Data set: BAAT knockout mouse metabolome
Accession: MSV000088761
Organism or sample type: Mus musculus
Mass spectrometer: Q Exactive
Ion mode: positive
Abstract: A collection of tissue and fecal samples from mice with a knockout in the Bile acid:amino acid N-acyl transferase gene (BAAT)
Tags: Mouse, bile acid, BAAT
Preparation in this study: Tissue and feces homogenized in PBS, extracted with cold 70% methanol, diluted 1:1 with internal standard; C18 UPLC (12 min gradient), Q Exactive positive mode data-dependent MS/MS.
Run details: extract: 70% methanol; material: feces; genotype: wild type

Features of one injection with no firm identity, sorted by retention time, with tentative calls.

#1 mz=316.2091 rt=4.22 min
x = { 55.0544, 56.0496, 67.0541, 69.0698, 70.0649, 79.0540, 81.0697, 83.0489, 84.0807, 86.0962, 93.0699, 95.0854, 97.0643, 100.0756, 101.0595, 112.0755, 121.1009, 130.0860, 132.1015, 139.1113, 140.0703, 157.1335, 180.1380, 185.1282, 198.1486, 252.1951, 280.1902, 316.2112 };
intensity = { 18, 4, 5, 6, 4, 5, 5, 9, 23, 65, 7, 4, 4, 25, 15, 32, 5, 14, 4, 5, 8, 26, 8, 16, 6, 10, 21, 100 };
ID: Ion C16H30NO5+, likely [M+H]+ of C16H29NO5; structure open. Confidence 0.70.
Annotated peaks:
- 55.0544: C4H7+
- 56.0496: C3H6N+
- 67.0541: C5H7+
- 69.0698: C5H9+
- 70.0649: C4H8N+
- 79.0540: C6H7+
- 81.0697: C6H9+
- 83.0489: C5H7O+
- 84.0807: C5H10N+
- 86.0962: C5H12N+
- 93.0699: C7H9+
- 95.0854: C7H11+
- 97.0643: C6H9O+
- 100.0756: C5H10NO+
- 101.0595: C5H9O2+
- 112.0755: C6H10NO+
- 121.1009: C9H13+
- 130.0860: C6H12NO2+
- 132.1015: C6H14NO2+
- 139.1113: C9H15O+
- 140.0703: C7H10NO2+
- 180.1380: C11H18NO+
- 198.1486: C11H20NO2+
- 252.1951: C15H26NO2+ (loss of CH2O2 + H2O)
- 280.1902: C16H26NO3+ (loss of 2 H2O)
- 316.2112: C16H30NO5+ (precursor)

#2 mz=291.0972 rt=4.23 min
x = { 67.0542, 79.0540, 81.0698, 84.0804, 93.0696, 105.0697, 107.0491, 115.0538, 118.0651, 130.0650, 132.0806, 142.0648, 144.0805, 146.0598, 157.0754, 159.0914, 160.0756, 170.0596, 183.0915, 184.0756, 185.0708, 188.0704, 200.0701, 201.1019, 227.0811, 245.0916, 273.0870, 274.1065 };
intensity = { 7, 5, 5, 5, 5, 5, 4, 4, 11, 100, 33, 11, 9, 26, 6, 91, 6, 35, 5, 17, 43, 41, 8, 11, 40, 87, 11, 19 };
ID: [M+H]+ of C14H14N2O5; best candidate, uncertain: Malonyltryptophan, O=C(O)CC(=O)NC(Cc1c[nH]c2ccccc12)C(=O)O. Confidence 0.67.
Possible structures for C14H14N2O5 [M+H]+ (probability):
- Malonyltryptophan, O=C(O)CC(=O)NC(Cc1c[nH]c2ccccc12)C(=O)O, p=0.67
- something else, p=0.33
Annotated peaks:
- 67.0542: C5H7+
- 79.0540: C6H7+
- 81.0698: C6H9+
- 84.0804: C5H10N+
- 93.0696: C7H9+
- 105.0697: C8H9+
- 107.0491: C7H7O+
- 115.0538: C9H7+
- 118.0651: C8H8N+
- 130.0650: C9H8N+
- 132.0806: C9H10N+
- 142.0648: C10H8N+
- 144.0805: C10H10N+
- 146.0598: C9H8NO+
- 157.0754: C10H9N2+
- 159.0914: C10H11N2+
- 160.0756: C10H10NO+
- 170.0596: C11H8NO+
- 183.0915: C12H11N2+
- 184.0756: C12H10NO+
- 185.0708: C11H9N2O+
- 188.0704: C11H10NO2+
- 200.0701: C12H10NO2+ (loss of C2H5NO3)
- 201.1019: C12H13N2O+ (loss of C2H2O4)
- 227.0811: C13H11N2O2+ (loss of CH2O2 + H2O)
- 245.0916: C13H13N2O3+ (loss of CH2O2)
- 273.0870: C14H13N2O4+ (loss of H2O)

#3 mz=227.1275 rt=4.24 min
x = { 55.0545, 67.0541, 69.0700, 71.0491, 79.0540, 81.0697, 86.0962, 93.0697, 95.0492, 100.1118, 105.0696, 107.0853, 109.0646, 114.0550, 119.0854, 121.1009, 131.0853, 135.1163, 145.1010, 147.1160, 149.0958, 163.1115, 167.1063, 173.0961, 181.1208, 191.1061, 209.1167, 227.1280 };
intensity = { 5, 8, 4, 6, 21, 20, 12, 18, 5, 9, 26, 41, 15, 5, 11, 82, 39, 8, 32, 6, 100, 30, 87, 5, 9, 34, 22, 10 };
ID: Neutral losses: H2O to 209.1167, 2 H2O to 191.1061, C2H4O2 to 167.1063, CH2O2 + H2O to 163.1115. By mass alone: 163.1115 C11H15O+, 149.0958 C10H13O+, 147.1160 C11H15+, 135.1163 C10H15+, 121.1009 C9H13+, 119.0854 C9H11+, 109.0646 C7H9O+, 107.0853 C8H11+, 105.0696 C8H9+, 93.0697 C7H9+, 86.0962 C5H12N+, 81.0697 C6H9+, 79.0540 C6H7+, 71.0491 C4H7O+, 67.0541 C5H7+, 55.0545 C4H7+.
